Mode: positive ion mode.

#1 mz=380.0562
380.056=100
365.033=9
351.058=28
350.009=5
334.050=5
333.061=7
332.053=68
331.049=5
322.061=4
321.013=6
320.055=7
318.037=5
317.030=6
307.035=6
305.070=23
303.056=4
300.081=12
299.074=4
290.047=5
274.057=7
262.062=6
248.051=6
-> Reads as metal adduct ion. Confidence 0.52. Retention 590 s.

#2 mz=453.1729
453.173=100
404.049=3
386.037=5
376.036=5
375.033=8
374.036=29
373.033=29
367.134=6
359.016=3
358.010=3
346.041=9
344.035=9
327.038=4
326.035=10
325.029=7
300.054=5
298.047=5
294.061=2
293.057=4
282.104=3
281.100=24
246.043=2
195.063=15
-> Ion C20H30NaO10+, likely [M+Na]+ of C20H30O10; structure open. Retention 592 s.

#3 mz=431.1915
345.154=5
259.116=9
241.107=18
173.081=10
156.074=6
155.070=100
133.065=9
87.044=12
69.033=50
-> [M+H]+ of C20H30O10; best candidate, uncertain: CC1CC(=O)OC(C)CC(=O)OC(C)CC(=O)OC(C)CC(=O)OC(C)CC(=O)O1. Class: Carboxylic acids and derivatives. Confidence 0.56. Retention 593 s.
Possible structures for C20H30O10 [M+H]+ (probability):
CC1CC(=O)OC(C)CC(=O)OC(C)CC(=O)OC(C)CC(=O)OC(C)CC(=O)O1 (56%)
not listed (44%)
Fragment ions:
345.154 = C16H25O8+ (C4H6O2 lost)
259.116 = C12H19O6+
241.107 = C12H17O5+
173.081 = C8H13O4+
155.070 = C8H11O3+
133.065 = C9H9O+
87.044 = C4H7O2+
69.033 = C4H5O+

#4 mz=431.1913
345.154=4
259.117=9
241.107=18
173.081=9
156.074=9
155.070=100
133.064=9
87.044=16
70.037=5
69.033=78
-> [M+H]+ of C20H30O10; best candidate, uncertain: CC1CC(=O)OC(C)CC(=O)OC(C)CC(=O)OC(C)CC(=O)OC(C)CC(=O)O1. Class: Carboxylic acids and derivatives. Confidence 0.56. Retention 594 s.
Possible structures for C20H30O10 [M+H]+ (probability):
CC1CC(=O)OC(C)CC(=O)OC(C)CC(=O)OC(C)CC(=O)OC(C)CC(=O)O1 (56%)
not listed (44%)
Fragment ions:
345.154 = C16H25O8+ (C4H6O2 lost)
259.117 = C12H19O6+
241.107 = C12H17O5+
173.081 = C8H13O4+
155.070 = C8H11O3+
133.064 = C9H9O+
87.044 = C4H7O2+
69.033 = C4H5O+

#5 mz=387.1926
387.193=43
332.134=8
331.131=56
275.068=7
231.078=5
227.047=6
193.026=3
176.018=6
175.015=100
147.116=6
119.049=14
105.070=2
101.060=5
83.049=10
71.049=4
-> Precursor loses C4H8 to 331.131. Low-mass fragments fit 147.116 C11H15+. No formula scored well. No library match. Retention 598 s.

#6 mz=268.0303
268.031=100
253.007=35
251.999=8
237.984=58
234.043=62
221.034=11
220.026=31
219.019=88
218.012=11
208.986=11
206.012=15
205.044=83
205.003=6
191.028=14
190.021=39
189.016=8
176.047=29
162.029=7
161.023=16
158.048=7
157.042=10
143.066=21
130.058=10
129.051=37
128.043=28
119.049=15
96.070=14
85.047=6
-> Precursor loses H2S to 234.043, CH4S to 220.026. No formula scored well. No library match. Retention 601 s.

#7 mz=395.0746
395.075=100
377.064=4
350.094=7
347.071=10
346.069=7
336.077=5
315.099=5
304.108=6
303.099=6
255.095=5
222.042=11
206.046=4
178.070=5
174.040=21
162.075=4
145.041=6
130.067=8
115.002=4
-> Precursor loses H2O to 377.064, CH4S to 347.071. Low-mass fragments fit 115.002 C4H3O4+. No formula scored well. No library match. Retention 642 s.

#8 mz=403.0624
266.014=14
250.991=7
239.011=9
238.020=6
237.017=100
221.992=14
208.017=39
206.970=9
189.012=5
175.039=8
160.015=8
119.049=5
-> Candidate ion formulas, none certain: C15H19N2O7S2+ 0.42. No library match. Retention 666 s.

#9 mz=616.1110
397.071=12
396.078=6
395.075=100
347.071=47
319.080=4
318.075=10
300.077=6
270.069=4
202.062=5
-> Candidate ion formulas, none certain: C22H27NNaO18+ 0.09. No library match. Retention 682 s.

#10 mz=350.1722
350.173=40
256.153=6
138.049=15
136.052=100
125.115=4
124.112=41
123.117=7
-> Low-mass fragments fit 124.112 C8H14N+, 123.117 C9H15+. No formula scored well. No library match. Retention 689 s.

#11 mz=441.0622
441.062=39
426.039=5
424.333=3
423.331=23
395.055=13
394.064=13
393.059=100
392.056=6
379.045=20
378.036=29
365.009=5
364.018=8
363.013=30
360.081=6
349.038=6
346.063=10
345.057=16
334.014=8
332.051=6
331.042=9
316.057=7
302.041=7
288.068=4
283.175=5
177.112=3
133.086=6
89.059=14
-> Precursor loses CH2O2 to 395.055, CH4S to 393.059. Candidate ion formulas, none certain: C22H17O8S+ 0.56. If C22H17O8S+: main product ions: 395.055 C21H15O6S+, 393.059 C21H13O8+, 379.045 C20H11O8+, 349.038 C16H13O7S+, 345.057 C21H13O3S+, 331.042 C20H11O3S+. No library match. Retention 696 s.

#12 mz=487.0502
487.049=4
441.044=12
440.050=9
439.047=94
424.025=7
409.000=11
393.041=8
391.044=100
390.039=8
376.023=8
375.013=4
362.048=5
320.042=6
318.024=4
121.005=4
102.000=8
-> Precursor loses CH2O2 to 441.044, CH4S to 439.047. No formula scored well. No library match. Retention 760 s.

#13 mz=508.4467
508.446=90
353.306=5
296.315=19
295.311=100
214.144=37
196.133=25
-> Candidate ion formulas, none certain: C30H58N3O3+ 0.21. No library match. Retention 761 s.

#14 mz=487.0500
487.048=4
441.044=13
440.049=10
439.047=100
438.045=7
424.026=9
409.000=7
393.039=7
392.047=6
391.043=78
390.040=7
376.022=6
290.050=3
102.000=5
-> Precursor loses CH2O2 to 441.044, CH4S to 439.047. No formula scored well. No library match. Retention 763 s.

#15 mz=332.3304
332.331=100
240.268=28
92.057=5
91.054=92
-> [M]+ of C23H42N; a weak lead is Benzyl-dimethyl-tetradecylammonium, CCCCCCCCCCCCCC[N+](C)(C)Cc1ccccc1 or something close to it. Class: Benzene and substituted derivatives. Confidence 0.58. Retention 799 s.
Possible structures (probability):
Benzyl-dimethyl-tetradecylammonium, CCCCCCCCCCCCCC[N+](C)(C)Cc1ccccc1 as [M]+ (58%)
Piptamine(antibiotic), CCCCCCCCCCCCCCCN(C)Cc1ccccc1 as [M+H]+ (5%)
N-benzylhexadecan-1-amine, CCCCCCCCCCCCCCCCNCc1ccccc1 as [M+H]+ (3%)
not listed (34%)
Fragment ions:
332.331 = C23H42N+ precursor
240.268 = C16H34N+ (C7H8 lost)
91.054 = C7H7+

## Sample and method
Species: Burkholderia cenocepacia
Acquired on: impact II
Method: positive mode, impact II
Extract: ethyl acetate
Strain: K56-2
Medium: M9 minimal medium
Genotype: hmgA mutant (pyomelanin-producing)
Dataset: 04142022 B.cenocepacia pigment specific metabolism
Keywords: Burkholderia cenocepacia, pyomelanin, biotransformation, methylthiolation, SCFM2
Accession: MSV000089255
